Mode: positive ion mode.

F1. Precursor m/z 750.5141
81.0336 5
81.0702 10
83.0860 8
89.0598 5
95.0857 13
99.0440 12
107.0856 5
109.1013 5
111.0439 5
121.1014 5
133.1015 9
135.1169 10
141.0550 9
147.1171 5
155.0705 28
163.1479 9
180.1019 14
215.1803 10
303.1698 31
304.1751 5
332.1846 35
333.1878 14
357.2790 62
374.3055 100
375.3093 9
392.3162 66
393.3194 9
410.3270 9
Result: Low-mass fragments fit 163.1479 C12H19+, 155.0705 C8H11O3+, 147.1171 C11H15+, 141.0550 C7H9O3+, 135.1169 C10H15+, 133.1015 C10H13+, 121.1014 C9H13+, 109.1013 C8H13+, 107.0856 C8H11+, 95.0857 C7H11+, 83.0860 C6H11+, 81.0702 C6H9+, 81.0336 C5H5O+. No confident formula. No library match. Retention time: 4.9 min.

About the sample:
Source: Homo sapiens
Instrument: Q Exactive
Study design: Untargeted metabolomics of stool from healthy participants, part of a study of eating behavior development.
This injection: method: C18 RP-UHPLC, Q Exactive, positive mode; clinical group: healthy; extract: ethanol-water (9:1); material: stool
Title: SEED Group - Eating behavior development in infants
